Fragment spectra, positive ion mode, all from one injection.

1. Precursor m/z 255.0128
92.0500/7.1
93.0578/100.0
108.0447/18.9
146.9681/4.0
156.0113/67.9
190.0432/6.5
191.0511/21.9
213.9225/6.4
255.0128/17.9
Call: No formula scored well. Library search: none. Retention time: 159 s.

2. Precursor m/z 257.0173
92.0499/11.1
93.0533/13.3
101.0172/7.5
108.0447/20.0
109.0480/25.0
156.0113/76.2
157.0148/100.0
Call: No formula scored well. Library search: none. Retention time: 159 s.

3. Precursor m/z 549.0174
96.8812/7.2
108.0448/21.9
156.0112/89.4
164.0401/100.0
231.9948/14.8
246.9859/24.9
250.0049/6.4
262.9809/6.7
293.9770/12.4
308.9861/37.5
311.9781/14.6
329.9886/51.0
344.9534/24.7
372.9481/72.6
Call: No formula scored well. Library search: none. Retention time: 160 s.

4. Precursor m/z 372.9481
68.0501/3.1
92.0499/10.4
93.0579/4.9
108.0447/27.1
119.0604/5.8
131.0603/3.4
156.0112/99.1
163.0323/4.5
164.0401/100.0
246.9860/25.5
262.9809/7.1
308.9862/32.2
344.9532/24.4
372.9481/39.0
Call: Losses from the precursor: CO to 344.9532. No formula scored well. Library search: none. Retention time: 160 s.

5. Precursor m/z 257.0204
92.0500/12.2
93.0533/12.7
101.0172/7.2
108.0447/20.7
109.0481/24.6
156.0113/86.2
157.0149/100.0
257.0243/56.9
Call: No formula scored well. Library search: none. Retention time: 165 s.

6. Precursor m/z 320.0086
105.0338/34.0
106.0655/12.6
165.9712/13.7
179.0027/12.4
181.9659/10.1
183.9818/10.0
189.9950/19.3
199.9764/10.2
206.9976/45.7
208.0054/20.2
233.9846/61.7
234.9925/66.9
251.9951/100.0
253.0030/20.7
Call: Probably not a sample metabolite as such: iron adduct ion, FeC12H12N2O5+. Retention time: 172 s.

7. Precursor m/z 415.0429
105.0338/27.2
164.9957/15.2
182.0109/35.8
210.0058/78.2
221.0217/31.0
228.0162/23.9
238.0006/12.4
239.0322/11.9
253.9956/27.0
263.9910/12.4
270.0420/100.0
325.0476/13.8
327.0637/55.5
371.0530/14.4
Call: Probably not a sample metabolite as such: iron adduct ion, FeC14H19N2O9+. Retention time: 173 s.

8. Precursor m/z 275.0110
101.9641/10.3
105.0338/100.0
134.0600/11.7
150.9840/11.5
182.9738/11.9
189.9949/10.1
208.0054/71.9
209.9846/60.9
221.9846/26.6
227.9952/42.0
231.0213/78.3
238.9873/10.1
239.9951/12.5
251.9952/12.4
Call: Likely metal adduct ion. Retention time: 174 s.

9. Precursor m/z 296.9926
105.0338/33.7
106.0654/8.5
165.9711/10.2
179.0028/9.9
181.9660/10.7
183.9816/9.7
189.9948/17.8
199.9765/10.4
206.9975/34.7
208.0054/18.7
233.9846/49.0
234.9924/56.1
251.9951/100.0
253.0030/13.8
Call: Probably not a sample metabolite as such: iron adduct ion, FeC10H11NO6+. Retention time: 174 s.

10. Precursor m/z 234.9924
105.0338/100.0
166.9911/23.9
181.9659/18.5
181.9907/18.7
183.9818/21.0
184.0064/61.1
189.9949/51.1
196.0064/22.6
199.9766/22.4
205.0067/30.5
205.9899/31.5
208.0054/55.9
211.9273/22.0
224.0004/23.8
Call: No formula scored well. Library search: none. Retention time: 176 s.

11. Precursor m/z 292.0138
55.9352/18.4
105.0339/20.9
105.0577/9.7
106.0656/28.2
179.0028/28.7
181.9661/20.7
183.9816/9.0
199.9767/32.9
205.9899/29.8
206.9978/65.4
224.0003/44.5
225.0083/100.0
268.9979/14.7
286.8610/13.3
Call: Probably not a sample metabolite as such: iron adduct ion, FeC11H12N2O4+. Retention time: 178 s.

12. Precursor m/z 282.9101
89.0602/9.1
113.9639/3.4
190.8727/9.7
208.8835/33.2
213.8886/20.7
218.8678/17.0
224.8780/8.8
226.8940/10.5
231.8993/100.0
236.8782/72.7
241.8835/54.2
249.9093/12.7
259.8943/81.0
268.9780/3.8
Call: Likely inorganic or metal-containing ion. Retention time: 183 s.

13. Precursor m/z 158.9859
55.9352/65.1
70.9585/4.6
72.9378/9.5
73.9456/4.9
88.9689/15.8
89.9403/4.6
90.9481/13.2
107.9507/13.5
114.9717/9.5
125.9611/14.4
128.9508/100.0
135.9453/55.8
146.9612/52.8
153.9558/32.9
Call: Likely inorganic or metal-containing ion. Retention time: 185 s.

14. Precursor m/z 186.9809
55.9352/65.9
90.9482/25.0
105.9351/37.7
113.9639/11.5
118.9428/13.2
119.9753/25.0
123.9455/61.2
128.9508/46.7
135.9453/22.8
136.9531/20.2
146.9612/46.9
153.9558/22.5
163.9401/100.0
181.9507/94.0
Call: Likely inorganic or metal-containing ion. Retention time: 185 s.

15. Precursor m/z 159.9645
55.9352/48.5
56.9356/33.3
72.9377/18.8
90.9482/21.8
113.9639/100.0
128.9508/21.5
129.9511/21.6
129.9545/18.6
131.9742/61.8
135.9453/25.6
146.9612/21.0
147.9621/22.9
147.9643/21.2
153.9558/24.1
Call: Likely inorganic or metal-containing ion. Retention time: 189 s.

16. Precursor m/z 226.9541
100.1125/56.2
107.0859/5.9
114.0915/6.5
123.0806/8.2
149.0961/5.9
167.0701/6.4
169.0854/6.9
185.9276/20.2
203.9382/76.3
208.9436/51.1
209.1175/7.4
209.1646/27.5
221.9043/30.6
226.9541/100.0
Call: Probably not a sample metabolite as such: iron adduct ion, FeC3H9NO5S+. A better scan would help confirm this. Retention time: 193 s.

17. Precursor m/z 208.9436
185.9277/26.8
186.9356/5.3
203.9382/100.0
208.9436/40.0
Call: Likely inorganic or metal-containing ion. Retention time: 199 s.

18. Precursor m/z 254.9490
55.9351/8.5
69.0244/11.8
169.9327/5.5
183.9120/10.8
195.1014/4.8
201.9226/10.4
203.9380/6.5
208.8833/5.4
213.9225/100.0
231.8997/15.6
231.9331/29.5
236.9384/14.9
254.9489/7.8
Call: Likely inorganic or metal-containing ion. Retention time: 206 s.

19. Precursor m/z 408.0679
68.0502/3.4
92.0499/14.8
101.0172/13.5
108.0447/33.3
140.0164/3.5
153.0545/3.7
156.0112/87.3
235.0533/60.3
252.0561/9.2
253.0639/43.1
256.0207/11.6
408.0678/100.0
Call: Tentative composition C17H18N3O5S2+. Likely class: Benzene and substituted derivatives. Retention time: 209 s.
Fragment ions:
  408.0678 = C17H18N3O5S2+ (precursor)
  256.0207 = C9H10N3O2S2+
  253.0639 = C11H13N2O3S+
  252.0561 = C11H12N2O3S+•
  235.0533 = C11H11N2O2S+
  156.0112 = C6H6NO2S+
  153.0545 = C8H9O3+
  108.0447 = C6H6NO+
  101.0172 = C3H5N2S+
  92.0499 = C6H6N+

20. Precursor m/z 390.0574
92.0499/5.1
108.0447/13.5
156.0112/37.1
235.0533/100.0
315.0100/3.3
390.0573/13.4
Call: Likely formula C17H15N3O4S2 ([M+H]+, ion C17H16N3O4S2+). Likely class: Benzene and substituted derivatives. Retention time: 209 s.
Fragment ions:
  390.0573 = C17H16N3O4S2+ (precursor)
  235.0533 = C11H11N2O2S+
  156.0112 = C6H6NO2S+
  108.0447 = C6H6NO+
  92.0499 = C6H6N+

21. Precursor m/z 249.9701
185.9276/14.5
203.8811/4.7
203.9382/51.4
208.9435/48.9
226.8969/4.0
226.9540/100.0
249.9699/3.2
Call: Likely inorganic or metal-containing ion. Retention time: 210 s.

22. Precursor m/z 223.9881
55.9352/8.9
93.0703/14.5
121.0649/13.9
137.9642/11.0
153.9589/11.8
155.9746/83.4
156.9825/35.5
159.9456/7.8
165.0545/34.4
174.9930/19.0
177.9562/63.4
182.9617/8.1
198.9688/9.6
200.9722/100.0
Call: Likely inorganic or metal-containing ion. Retention time: 213 s.

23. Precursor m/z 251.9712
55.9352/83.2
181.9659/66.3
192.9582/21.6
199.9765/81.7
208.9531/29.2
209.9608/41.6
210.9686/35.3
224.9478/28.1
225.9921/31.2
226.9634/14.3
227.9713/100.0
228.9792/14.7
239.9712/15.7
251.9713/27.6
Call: Likely inorganic or metal-containing ion. Retention time: 213 s.

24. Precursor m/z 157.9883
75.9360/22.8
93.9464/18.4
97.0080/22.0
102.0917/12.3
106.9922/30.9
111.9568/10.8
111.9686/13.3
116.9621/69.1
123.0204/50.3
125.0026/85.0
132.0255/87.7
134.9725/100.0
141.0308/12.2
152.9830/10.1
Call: Likely inorganic or metal-containing ion. Retention time: 214 s.

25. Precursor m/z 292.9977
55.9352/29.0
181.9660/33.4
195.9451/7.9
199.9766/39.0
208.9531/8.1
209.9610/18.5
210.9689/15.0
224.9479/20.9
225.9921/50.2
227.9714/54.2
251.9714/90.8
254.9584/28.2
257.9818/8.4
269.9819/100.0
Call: Likely inorganic or metal-containing ion. Retention time: 215 s.

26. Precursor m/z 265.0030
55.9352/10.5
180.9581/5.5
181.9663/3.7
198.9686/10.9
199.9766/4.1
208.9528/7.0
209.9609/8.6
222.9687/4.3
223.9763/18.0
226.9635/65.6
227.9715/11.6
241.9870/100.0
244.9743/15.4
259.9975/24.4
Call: Likely inorganic or metal-containing ion. Retention time: 216 s.

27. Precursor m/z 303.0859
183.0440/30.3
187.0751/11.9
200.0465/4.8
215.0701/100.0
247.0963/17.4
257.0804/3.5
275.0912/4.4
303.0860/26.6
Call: Tentatively COc1cc(C=O)cc(-c2cc(C=O)cc(OC)c2O)c1O or a related isomer (C16H14O6, [M+H]+). Likely class: Phenols. Retention time: 217 s.
Structure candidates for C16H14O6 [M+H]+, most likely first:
  COc1cc(C=O)cc(-c2cc(C=O)cc(OC)c2O)c1O: 0.41
  not listed: 0.59
Fragment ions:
  303.0860 = C16H15O6+ (precursor)
  275.0912 = C15H15O5+ (loss of CO)
  247.0963 = C14H15O4+ (loss of C2O2)
  215.0701 = C13H11O3+ (loss of C3H4O3)
  187.0751 = C12H11O2+
  183.0440 = C12H7O2+

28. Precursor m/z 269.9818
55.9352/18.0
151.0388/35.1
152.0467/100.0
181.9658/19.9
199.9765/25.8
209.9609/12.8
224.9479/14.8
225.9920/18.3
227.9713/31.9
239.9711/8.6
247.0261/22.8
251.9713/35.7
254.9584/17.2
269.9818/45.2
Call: Likely inorganic or metal-containing ion. Retention time: 217 s.

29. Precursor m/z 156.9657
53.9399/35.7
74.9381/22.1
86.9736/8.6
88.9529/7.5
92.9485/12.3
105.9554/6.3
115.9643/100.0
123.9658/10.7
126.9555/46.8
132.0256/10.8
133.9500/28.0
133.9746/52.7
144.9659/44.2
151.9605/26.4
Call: Likely inorganic or metal-containing ion. Retention time: 218 s.

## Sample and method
Run type: pooled QC
Method: laboratory 9
Study: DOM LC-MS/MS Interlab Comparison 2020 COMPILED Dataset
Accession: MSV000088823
